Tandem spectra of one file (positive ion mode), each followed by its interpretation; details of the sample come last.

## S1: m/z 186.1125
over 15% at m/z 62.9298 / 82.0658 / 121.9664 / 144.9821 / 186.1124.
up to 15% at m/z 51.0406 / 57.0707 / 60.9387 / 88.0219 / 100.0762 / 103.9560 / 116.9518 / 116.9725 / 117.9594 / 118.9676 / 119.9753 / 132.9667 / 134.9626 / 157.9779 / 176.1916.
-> Reads as inorganic or metal-containing ion. This scan alone may not settle the call. (p = 0.76). RT 906 s.

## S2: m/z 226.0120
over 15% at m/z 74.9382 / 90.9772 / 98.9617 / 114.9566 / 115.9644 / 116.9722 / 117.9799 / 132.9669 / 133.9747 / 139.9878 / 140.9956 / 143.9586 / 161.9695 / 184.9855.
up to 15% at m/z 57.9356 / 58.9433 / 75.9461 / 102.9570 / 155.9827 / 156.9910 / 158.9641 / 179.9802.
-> Reads as inorganic or metal-containing ion. (p = 0.80). RT 907 s.

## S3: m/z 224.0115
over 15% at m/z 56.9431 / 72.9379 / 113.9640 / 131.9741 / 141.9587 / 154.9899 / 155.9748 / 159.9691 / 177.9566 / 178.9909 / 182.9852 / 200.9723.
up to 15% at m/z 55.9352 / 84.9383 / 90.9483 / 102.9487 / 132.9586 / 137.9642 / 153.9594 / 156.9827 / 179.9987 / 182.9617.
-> Reads as inorganic or metal-containing ion. (p = 0.80). RT 907 s.

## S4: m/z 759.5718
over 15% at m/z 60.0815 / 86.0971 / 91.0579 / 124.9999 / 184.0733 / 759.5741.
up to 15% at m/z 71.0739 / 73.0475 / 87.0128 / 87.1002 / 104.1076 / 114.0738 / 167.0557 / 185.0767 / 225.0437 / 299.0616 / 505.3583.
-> Likely the lipid PC 34:2 (C42H80NO8P, [M+H]+). What was isolated is the M+1 isotope of that ion. (p = 0.83). RT 907 s.

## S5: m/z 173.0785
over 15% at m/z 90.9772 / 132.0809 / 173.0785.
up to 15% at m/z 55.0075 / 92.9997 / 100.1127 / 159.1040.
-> Best ion formula, uncertain: C6H14NaO4+. The call may need more than this one scan. RT 908 s.

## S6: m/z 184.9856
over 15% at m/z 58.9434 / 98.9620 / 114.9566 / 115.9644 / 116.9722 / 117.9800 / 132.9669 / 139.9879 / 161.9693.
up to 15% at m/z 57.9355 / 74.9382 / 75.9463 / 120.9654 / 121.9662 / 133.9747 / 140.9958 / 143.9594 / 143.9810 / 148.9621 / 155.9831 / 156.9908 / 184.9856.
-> Reads as inorganic or metal-containing ion. (p = 0.80). RT 911 s.

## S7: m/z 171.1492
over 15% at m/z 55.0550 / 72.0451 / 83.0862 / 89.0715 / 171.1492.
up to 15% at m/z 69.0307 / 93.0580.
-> C9H19N2O+; most likely C9H18N2O as [M+H]+. No structure assigned. (p = 0.90). RT 911 s.
Structure candidates for C9H18N2O [M+H]+, most likely first: 3-Cyclohexyl-1,1-dimethylurea, CN(C)C(=O)NC1CCCCC1, p=28%; none of these, p=72%
Annotated peaks: 55.0550 C4H7+ (C5H12N2O lost); 72.0451 C3H6NO+ (C6H13N lost); 83.0862 C6H11+ (C3H8N2O lost); 89.0715 C3H9N2O+ (C6H10 lost); 171.1492 precursor

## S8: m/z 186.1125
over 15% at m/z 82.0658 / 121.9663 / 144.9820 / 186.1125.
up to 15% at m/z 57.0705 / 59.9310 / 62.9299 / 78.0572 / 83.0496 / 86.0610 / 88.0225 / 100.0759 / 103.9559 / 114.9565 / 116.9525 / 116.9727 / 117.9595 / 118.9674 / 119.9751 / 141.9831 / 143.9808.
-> Reads as inorganic or metal-containing ion. This scan alone may not settle the call. (p = 0.77). RT 912 s.

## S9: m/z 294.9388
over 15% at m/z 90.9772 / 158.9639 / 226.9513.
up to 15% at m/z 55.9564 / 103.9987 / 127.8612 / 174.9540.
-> Reads as inorganic or metal-containing ion. (p = 0.80). RT 912 s.

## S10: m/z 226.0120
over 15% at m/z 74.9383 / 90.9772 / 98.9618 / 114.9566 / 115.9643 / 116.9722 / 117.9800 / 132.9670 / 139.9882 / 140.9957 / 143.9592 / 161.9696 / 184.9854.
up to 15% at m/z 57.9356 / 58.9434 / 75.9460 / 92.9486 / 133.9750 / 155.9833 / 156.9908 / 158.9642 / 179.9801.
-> Reads as inorganic or metal-containing ion. (p = 0.80). RT 913 s.

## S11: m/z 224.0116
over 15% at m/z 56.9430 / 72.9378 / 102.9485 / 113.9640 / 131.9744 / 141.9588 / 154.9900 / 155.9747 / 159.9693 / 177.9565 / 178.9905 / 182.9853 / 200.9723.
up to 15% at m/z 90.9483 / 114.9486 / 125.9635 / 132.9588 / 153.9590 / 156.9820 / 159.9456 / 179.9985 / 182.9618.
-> Reads as inorganic or metal-containing ion. (p = 0.80). RT 913 s.

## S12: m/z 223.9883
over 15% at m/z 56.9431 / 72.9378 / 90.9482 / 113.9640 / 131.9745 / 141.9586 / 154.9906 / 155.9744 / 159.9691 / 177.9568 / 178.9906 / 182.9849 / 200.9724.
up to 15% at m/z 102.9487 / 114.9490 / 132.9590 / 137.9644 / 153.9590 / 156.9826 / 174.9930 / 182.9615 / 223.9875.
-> Reads as inorganic or metal-containing ion. (p = 0.80). RT 914 s.

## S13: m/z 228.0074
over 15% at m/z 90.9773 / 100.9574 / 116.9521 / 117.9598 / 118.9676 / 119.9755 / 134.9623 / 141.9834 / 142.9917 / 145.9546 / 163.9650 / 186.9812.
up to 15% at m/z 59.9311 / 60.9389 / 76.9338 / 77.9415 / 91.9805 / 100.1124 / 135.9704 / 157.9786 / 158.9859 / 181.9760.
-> Reads as inorganic or metal-containing ion. (p = 0.80). RT 914 s.

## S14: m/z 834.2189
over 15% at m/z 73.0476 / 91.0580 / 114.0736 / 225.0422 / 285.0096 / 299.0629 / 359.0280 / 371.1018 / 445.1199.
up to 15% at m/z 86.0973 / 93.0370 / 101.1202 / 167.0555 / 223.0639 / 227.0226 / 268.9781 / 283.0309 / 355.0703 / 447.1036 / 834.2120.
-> Reads as siloxane background ion. (p = 0.95). RT 915 s.

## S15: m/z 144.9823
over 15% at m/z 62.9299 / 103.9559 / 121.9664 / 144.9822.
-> Reads as inorganic or metal-containing ion. This scan alone may not settle the call. (p = 0.78). RT 916 s.

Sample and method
Acquired on: Q Exactive
Sample: run type: blank
Study: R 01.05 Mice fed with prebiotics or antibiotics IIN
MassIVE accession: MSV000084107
